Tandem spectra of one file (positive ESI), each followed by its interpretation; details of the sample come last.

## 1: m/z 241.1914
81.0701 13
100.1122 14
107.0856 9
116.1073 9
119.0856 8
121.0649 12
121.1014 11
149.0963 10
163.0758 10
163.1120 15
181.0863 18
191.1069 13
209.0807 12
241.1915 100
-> The ion at 121.1014 would be the monomer if this is a proton-bound dimer. Small ions: 121.1014 C9H13+, 119.0856 C9H11+, 116.1073 C6H14NO+, 107.0856 C8H11+, 100.1122 C6H14N+, 81.0701 C6H9+. RT 324 s.

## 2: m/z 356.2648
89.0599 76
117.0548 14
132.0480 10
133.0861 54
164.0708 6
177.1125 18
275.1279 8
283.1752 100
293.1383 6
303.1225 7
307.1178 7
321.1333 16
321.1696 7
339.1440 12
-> Small ions: 133.0861 C6H13O3+, 117.0548 C5H9O3+, 89.0599 C4H9O2+. RT 328 s.

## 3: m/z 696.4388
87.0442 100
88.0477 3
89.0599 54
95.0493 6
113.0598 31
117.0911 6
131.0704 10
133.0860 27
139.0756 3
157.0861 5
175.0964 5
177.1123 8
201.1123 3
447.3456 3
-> Small ions: 133.0860 C6H13O3+, 131.0704 C6H11O3+, 117.0911 C6H13O2+, 113.0598 C6H9O2+, 95.0493 C6H7O+, 89.0599 C4H9O2+, 87.0442 C4H7O2+. RT 329 s.

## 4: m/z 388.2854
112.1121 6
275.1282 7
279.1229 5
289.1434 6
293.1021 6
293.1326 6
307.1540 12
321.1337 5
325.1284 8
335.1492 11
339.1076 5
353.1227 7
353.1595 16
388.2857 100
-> Small ions: 112.1121 C7H14N+. RT 327 s.

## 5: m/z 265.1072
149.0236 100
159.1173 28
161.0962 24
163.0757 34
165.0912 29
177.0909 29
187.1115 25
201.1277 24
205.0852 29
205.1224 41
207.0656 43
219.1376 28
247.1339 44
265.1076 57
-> Small ions: 159.1173 C12H15+. RT 327 s.

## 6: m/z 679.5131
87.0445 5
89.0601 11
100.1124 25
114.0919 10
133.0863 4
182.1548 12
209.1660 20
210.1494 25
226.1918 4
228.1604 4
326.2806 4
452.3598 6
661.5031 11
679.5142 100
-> Small ions: 133.0863 C6H13O3+, 114.0919 C6H12NO+, 100.1124 C6H14N+, 89.0601 C4H9O2+, 87.0445 C4H7O2+. RT 326 s.

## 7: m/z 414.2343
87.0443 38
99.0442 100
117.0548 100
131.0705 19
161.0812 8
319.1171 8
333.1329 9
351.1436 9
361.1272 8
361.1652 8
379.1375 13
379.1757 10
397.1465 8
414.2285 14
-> Small ions: 161.0812 C7H13O4+, 131.0705 C6H11O3+, 117.0548 C5H9O3+, 99.0442 C5H7O2+, 87.0443 C4H7O2+. RT 325 s.

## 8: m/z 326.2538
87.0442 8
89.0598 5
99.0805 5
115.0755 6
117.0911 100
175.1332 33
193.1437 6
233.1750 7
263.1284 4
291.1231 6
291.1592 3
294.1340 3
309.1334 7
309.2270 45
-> Small ions: 117.0911 C6H13O2+, 115.0755 C6H11O2+, 89.0598 C4H9O2+, 87.0442 C4H7O2+. RT 328 s.

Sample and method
Source given for the study: environmental samples
Mass spectrometer: Q Exactive
Study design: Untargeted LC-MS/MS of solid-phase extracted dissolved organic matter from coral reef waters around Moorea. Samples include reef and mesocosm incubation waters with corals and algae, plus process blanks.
Extract: solid-phase extraction (PPL)
Material: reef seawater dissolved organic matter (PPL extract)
Setting: coral reef, Moorea
Project: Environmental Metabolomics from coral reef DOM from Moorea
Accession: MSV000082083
